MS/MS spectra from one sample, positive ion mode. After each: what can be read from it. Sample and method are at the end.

{"Spectrum": "S1", "PrecMz": 432.1605, "ChargeState": "1+", "mz_values": [94.0652, 120.0446, 123.0242, 124.0277, 180.0810, 197.0765, 198.0718, 199.0752, 226.0663, 269.0609, 295.1129, 304.1133, 344.1082, 345.1116], "intensity_values": [25, 16, 100, 8, 9, 20, 41, 8, 6, 14, 12, 10, 31, 9], "ion": ["C6H8N+", "C7H6NO+", "C7H4FO+", "", "C13H10N+", "C14H10F+", "C13H9FN+", "", "", "", "", "", "", ""]}
Tentative composition C26H23FNO4+. Estimated probability 0.67. Retention time: 5.3 min.
Candidates, with the chance of each: CC(C)C(=O)C1(C(=O)Nc2ccccc2)OC1(C(=O)c1ccc(F)cc1)c1ccccc1 as [M+H]+ (0.27); CC(C)C1(O)OC(O)(c2ccc(F)cc2)C2(c3ccccc3)OC12C(=O)Nc1ccccc1 as [M+H-H2O]+ (0.04); something else (0.69)

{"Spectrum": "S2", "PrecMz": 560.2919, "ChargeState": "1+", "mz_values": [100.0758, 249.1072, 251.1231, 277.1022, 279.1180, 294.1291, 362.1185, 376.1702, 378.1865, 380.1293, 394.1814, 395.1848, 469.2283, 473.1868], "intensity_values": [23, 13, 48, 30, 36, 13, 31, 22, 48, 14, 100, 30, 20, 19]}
Neutral losses: C3H9NO2 to 469.2283. By mass alone: 100.0758 C5H10NO+. Retention time: 5.3 min.

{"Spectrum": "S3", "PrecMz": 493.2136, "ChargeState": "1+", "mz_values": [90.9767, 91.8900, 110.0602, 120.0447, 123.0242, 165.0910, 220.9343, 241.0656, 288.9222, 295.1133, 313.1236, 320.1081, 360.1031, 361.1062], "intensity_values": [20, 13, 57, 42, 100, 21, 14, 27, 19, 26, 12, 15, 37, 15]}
By mass alone: 110.0602 C6H8NO+. Retention time: 5.4 min.

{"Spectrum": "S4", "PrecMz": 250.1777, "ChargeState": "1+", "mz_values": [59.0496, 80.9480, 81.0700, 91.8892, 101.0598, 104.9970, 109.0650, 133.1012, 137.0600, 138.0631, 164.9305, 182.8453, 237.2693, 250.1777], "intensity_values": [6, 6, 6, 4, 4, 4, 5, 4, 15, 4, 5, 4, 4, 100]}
Composition C13H25NNaO2+; not identified further. This ion alone may not settle the call. Retention time: 5.3 min.

{"Spectrum": "S5", "PrecMz": 441.2610, "ChargeState": "1+", "mz_values": [57.0340, 69.0702, 83.0856, 90.9768, 95.0855, 97.1013, 98.9842, 109.1012, 119.0856, 155.0106, 158.9639, 165.0911, 173.0213, 229.0472], "intensity_values": [8, 8, 11, 27, 14, 13, 39, 7, 7, 100, 10, 25, 10, 9], "ion": ["C3H5O+", "C5H9+", "C6H11+", "", "C7H11+", "C7H13+", "H4O4P+", "C8H13+", "C9H11+", "C3H8O5P+", "", "C10H13O2+", "C3H10O6P+", "C6H14O7P+"]}
Tentatively the lipid LPG O-14:1 (C20H41O8P, [M+H]+). Estimated probability 0.61. Retention time: 5.3 min.

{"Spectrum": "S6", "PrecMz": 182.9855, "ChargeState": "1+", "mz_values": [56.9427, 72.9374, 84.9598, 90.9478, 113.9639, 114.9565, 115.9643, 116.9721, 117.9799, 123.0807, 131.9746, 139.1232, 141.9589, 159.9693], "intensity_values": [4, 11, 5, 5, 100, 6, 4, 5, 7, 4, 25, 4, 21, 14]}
Likely inorganic or metal-containing ion. Estimated probability 0.80. Retention time: 5.3 min.

{"Spectrum": "S7", "PrecMz": 499.2391, "ChargeState": "1+", "mz_values": [101.0598, 120.0447, 236.1492, 238.1027, 320.1446, 321.1478, 338.1551, 339.1586, 346.1238, 380.2021, 381.2054, 406.1813, 407.1844, 499.2393], "intensity_values": [6, 6, 8, 16, 20, 5, 39, 9, 5, 100, 28, 16, 5, 5], "ion": ["C5H9O2+ (*CCCCC(=O)O)", "C7H6NO+ (*C(=O)Nc1ccccc1)", "", "C16H13FN+", "", "", "", "", "C22H17FNO2+", "", "", "", "", "C31H32FN2O3+ precursor"]}
Likely CC(C)c1c(C(=O)Nc2ccccc2)c(-c2ccccc2)c(-c2ccc(F)cc2)n1CCCCC(=O)O (C31H31FN2O3, [M+H]+). Estimated probability 0.74. Retention time: 5.4 min.
Candidates for C31H31FN2O3 [M+H]+, with the chance of each: CC(C)c1c(C(=O)Nc2ccccc2)c(-c2ccccc2)c(-c2ccc(F)cc2)n1CCCCC(=O)O (0.74); something else (0.26)

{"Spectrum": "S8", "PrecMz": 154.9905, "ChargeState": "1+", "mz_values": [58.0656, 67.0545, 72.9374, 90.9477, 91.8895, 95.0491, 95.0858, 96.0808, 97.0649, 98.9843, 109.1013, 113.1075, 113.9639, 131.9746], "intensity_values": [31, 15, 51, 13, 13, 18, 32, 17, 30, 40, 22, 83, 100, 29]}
Likely iron adduct ion: FeC4H7N2O+. Estimated probability 0.94. Retention time: 5.3 min.

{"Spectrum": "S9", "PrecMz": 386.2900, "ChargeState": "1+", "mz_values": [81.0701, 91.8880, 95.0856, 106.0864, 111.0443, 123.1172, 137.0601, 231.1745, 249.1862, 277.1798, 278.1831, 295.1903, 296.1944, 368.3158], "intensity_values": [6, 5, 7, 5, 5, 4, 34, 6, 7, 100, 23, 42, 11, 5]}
Likely formula C21H36O5 ([M+NH4]+, ion C21H40NO5+). Some main peaks are unassigned, so the spectrum may be mixed. Retention time: 5.3 min.

{"Spectrum": "S10", "PrecMz": 279.2318, "ChargeState": "1+", "mz_values": [67.0546, 69.0702, 80.9480, 81.0701, 95.0856, 107.0857, 109.1013, 123.1171, 135.1171, 137.1328, 149.0236, 149.1327, 223.0753, 279.2317], "intensity_values": [72, 9, 12, 100, 88, 8, 37, 26, 8, 17, 9, 8, 8, 14], "ion": ["C5H7+", "C5H9+", "", "C6H9+", "C7H11+", "C8H11+", "C8H13+", "C9H15+", "C10H15+", "C10H17+", "", "C11H17+", "", "C18H31O2+ precursor"]}
Tentatively the lipid FA 18:2;O (C18H32O3, [M+H-H2O]+). Estimated probability 0.54. Retention time: 5.4 min.

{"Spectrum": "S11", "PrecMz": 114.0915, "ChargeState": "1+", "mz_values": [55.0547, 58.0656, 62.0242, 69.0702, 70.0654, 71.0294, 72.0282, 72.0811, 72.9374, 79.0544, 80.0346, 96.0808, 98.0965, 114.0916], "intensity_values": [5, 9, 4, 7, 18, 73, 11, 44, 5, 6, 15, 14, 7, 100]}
Likely formula C6H11NO ([M+H]+, ion C6H12NO+). Retention time: 5.3 min.

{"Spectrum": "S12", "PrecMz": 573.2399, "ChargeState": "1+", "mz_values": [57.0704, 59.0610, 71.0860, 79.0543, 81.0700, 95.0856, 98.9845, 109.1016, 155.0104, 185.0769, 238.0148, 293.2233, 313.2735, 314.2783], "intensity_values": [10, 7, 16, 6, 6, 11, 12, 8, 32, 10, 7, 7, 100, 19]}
By mass alone: 109.1016 C8H13+, 95.0856 C7H11+, 81.0700 C6H9+, 79.0543 C6H7+, 71.0860 C5H11+, 57.0704 C4H9+. Retention time: 5.3 min.

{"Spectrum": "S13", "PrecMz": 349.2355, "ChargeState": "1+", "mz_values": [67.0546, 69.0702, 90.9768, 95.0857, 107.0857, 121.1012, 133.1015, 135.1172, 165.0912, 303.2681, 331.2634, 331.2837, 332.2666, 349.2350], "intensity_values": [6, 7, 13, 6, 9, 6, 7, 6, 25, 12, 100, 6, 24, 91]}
Tentative composition C19H34NaO4+. Some main peaks are unassigned, so the spectrum may be mixed. Retention time: 5.3 min.

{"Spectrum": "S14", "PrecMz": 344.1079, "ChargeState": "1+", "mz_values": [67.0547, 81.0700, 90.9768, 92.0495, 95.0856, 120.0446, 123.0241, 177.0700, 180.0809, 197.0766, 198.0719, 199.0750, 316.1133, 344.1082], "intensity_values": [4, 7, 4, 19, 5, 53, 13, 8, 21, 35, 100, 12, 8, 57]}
Tentative formulas, best first: C22H15FNO2+, score 0.82; C15H23NO4PS+, score 0.15. If C22H15FNO2+: fragments: 316.1133 C21H15FNO+, 198.0719 C13H9FN+, 197.0766 C14H10F+, 180.0809 C13H10N+, 177.0700 C14H9+, 123.0241 C7H4FO+, 120.0446 C7H6NO+, 92.0495 C6H6N+, 67.0547 C5H7+. Retention time: 5.3 min.

{"Spectrum": "S15", "PrecMz": 573.3033, "ChargeState": "1+", "mz_values": [57.0704, 71.0859, 81.0701, 85.1013, 89.0597, 95.0856, 98.9842, 109.0449, 109.1014, 155.0106, 185.0765, 294.1290, 313.2738, 314.2772], "intensity_values": [18, 14, 9, 6, 8, 13, 6, 6, 6, 37, 7, 6, 100, 22], "ion": ["C4H9+", "C5H11+", "C6H9+", "C6H13+", "C4H9O2+", "C7H11+", "H4O4P+", "", "C8H13+", "C3H8O5P+", "", "", "C19H37O3+", ""]}
Probably LPI 16:0, C25H49O12P, as [M+H]+. Estimated probability 0.74. Retention time: 5.3 min.
